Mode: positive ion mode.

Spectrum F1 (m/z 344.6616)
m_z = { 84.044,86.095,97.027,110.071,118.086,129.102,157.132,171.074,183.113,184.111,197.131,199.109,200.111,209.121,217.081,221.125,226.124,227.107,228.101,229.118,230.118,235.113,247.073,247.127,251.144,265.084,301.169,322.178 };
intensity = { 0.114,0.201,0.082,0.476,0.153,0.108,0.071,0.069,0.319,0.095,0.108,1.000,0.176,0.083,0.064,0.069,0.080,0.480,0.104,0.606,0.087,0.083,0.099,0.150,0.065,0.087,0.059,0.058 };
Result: By mass alone: 118.086 C5H12NO2+, 110.071 C5H8N3+, 84.044 C4H6NO+. Commonly read as 110.071 (histidine immonium), though other structures fit. Formula: undetermined. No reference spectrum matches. RT = 1.7 min

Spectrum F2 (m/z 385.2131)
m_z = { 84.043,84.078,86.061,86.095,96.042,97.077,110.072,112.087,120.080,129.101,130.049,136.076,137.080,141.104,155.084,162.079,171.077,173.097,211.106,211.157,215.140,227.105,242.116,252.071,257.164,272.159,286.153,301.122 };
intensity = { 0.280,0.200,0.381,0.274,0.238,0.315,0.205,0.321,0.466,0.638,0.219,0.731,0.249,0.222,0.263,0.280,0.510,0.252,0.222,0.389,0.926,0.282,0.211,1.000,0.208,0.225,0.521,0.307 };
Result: By mass alone: 136.076 C8H10NO+, 120.080 C8H10N+, 112.087 C5H10N3+, 86.061 C4H8NO+. Commonly read as 136.076 (tyrosine immonium), 120.080 (phenylalanine immonium), though other structures fit. Formula: undetermined. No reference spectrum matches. RT = 1.7 min

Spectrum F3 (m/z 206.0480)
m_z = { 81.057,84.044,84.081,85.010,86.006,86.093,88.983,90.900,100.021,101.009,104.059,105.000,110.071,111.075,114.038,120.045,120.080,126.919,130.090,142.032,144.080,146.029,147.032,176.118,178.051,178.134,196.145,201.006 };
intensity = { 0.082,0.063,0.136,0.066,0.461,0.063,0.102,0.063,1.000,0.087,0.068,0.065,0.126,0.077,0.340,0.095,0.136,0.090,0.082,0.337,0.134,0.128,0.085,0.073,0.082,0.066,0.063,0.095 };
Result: Likely formula C7H11NO4S ([M+H]+, ion C7H12NO4S+). RT = 1.7 min.
Candidates for C7H11NO4S [M+H]+, with the chance of each: Dacisteine, CC(=O)NC(CSC(C)=O)C(=O)O 10%; Telmesteine, CCOC(=O)N1CSCC1C(=O)O 5%; 2-[2-(carboxymethyl)-1,3-thiazolidin-5-yl]acetic acid, O=C(O)CC1CNC(CC(=O)O)S1 3%; other 82%
Annotated peaks: 142.032 C6H8NOS+; 120.045 C7H6NO+; 105.000 C3H5O2S+; 100.021 C4H6NS+; 86.006 C3H4NS+; 84.081 C5H10N+; 84.044 C4H6NO+

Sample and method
Organism or sample type: Cutibacterium acnes
MS platform: maXis
Extract: methanol
Method: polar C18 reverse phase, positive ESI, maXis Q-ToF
Strain: Propionibacterium acnes HL046PA2
Material: bacterial culture
Time: 72 h anaerobic incubation
Medium: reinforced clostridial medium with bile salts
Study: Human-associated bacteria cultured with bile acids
